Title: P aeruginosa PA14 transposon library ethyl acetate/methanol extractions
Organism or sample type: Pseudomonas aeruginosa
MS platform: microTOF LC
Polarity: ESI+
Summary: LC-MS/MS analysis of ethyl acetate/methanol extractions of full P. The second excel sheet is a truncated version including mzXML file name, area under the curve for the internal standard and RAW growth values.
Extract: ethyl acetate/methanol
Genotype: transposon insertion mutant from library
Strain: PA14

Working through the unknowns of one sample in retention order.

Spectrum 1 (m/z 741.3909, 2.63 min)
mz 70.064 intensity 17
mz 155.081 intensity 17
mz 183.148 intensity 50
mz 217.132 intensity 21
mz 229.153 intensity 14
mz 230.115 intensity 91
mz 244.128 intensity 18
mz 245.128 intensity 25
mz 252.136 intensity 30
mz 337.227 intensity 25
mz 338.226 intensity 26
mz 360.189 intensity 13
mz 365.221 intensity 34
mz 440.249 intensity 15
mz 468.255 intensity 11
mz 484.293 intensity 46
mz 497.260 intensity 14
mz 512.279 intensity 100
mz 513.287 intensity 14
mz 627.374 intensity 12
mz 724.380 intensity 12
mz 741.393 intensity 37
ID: [M+H]+ of C36H52N8O9; a weak lead is CCC(C)C(NC(=O)C1CCCN1C(=O)CNC(=O)C1CCCN1C(=O)C(N)Cc1ccccc1)C(=O)N1CCCC1C(=O)NC(CC(N)=O)C(=O)O or something close to it. Likely class: Polypeptides.
Possible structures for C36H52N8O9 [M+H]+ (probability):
- CCC(C)C(NC(=O)C1CCCN1C(=O)CNC(=O)C1CCCN1C(=O)C(N)Cc1ccccc1)C(=O)N1CCCC1C(=O)NC(CC(N)=O)C(=O)O: 65%
- none of these: 35%

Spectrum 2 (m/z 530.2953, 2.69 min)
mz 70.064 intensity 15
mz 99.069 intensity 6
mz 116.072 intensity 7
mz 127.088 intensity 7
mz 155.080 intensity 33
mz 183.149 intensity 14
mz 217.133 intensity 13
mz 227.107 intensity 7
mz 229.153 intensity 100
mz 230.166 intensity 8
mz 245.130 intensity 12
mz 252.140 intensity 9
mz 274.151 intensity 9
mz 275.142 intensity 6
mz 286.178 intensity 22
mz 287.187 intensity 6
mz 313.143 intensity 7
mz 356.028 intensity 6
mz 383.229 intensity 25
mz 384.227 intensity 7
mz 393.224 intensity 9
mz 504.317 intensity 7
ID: [M+H]+ of C27H39N5O6; a weak lead is CCC(C)C(NC(=O)C1CCCN1C(=O)CNC(=O)C1CCCN1C(=O)C(N)Cc1ccccc1)C(=O)O or something close to it. This scan alone may not settle the call.
Possible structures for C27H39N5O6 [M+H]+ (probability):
- CCC(C)C(NC(=O)C1CCCN1C(=O)CNC(=O)C1CCCN1C(=O)C(N)Cc1ccccc1)C(=O)O: 29%
- CC(C)CC(NC(=O)C1CCCN1C(=O)CNC(=O)C1CCCN1C(=O)C(N)Cc1ccccc1)C(=O)O (in silico): 7%
- CCC(C)C(NC(=O)C1CCCN1C(=O)C(Cc1ccccc1)NC(=O)C1CCCN1C(=O)CN)C(=O)O: 3%
- none of these: 61%

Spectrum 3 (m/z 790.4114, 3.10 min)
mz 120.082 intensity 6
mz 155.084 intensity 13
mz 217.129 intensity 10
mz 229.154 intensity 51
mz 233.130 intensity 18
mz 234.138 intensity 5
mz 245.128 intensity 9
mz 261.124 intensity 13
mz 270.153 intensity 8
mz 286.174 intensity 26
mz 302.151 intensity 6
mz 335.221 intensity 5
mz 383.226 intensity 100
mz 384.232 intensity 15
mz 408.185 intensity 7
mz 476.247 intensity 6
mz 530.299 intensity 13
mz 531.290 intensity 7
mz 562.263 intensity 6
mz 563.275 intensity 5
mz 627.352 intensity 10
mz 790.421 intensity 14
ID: Fragments: 229.154 C11H21N2O3+, 217.129 C8H17N4O3+, 155.084 C12H11+. [M+H]+ of C41H55N7O9; a weak lead is CCC(C)C(NC(=O)C1CCCN1C(=O)CNC(=O)C1CCCN1C(=O)C(Cc1ccccc1)NC(=O)C1CCCN1C(=O)C(N)Cc1ccc(O)cc1)C(=O)O or something close to it.
Possible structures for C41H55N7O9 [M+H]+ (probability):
- CCC(C)C(NC(=O)C1CCCN1C(=O)CNC(=O)C1CCCN1C(=O)C(Cc1ccccc1)NC(=O)C1CCCN1C(=O)C(N)Cc1ccc(O)cc1)C(=O)O: 66%
- CC(C)CC(NC(=O)C1CCCN1C(=O)CNC(=O)C1CCCN1C(=O)C(Cc1ccccc1)NC(=O)C1CCCN1C(=O)C(N)Cc1ccc(O)cc1)C(=O)O (in silico): 3%
- none of these: 31%

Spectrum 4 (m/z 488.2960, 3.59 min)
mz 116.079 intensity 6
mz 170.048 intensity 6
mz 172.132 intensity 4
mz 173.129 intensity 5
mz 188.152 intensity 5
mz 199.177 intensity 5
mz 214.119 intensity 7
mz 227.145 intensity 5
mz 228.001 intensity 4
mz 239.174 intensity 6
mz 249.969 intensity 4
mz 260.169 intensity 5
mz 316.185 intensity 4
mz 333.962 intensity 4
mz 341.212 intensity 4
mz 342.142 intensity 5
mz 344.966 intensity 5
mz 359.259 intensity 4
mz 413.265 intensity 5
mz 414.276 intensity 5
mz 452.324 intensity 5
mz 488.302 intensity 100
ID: Precursor loses C2H5NO2 to 413.265. Tentative composition C26H43NNaO6+. This scan alone may not settle the call.
Possible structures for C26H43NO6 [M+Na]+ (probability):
- glycocholic acid, CC(CCC(=O)NCC(=O)O)C1CCC2C3C(O)CC4CC(O)CCC4(C)C3CC(O)C12C: 13%
- none of these: 87%

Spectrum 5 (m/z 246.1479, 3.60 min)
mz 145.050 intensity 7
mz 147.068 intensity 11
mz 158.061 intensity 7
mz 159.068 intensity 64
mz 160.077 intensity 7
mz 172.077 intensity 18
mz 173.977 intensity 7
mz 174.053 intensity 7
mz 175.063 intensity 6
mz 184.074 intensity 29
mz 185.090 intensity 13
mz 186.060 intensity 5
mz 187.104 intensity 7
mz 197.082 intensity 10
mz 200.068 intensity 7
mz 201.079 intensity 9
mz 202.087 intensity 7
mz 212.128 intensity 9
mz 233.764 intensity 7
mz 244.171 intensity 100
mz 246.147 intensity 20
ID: Tentative composition C15H20NO2+. Another ion of the same compound would help confirm this.

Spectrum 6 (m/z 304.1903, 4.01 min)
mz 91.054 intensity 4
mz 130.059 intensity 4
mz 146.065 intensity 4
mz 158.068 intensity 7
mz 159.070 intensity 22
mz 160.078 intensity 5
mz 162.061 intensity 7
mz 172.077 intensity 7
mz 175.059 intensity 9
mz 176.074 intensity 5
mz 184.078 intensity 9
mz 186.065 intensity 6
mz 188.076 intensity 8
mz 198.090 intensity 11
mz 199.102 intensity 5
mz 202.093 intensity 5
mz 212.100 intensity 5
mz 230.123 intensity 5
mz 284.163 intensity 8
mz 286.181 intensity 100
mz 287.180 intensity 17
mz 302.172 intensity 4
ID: Tentative composition C18H26NO3+. This scan alone may not settle the call.

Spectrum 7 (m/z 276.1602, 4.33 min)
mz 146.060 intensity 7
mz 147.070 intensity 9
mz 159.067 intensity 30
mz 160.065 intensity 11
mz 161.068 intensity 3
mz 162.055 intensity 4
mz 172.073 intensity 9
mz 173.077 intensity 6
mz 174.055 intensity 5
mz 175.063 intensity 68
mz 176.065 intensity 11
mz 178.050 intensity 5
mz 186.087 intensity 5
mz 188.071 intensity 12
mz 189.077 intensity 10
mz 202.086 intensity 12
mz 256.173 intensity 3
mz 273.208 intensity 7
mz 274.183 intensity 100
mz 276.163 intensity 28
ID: Tentative composition C16H22NO3+. This scan alone may not settle the call.
Possible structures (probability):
- 2-heptyl-1,3-dihydroxyquinolin-4-one, CCCCCCCc1c(O)c(=O)c2ccccc2n1O as [M+H]+: 8%
- 1-hydroxy-2-(7-hydroxyheptyl)quinolin-1-ium-4-ol, OCCCCCCCc1cc(O)c2ccccc2[n+]1O as [M+H]+: 6%
- 3-hydroxy-2-(7-hydroxyheptyl)-1H-quinolin-4-one, OCCCCCCCc1nc2ccccc2c(O)c1O as [M+H]+ (in silico): 6%
- none of these: 80%

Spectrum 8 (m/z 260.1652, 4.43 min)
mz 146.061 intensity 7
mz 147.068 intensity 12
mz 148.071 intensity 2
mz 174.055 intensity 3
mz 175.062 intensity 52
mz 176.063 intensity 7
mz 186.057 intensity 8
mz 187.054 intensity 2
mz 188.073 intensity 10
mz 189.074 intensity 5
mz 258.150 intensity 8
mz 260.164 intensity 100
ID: Fragment formulas: 188.073 C11H10NO2+, 174.055 C10H8NO2+, 146.061 C9H8NO+. Ion C16H22NO2+, likely [M+H]+ of C16H21NO2; structure open.
Possible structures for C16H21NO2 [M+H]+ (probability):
- 2-heptyl-3-hydroxy-4(1H)-Quinolone, CCCCCCCc1nc2ccccc2c(O)c1O: 39%
- none of these: 61%
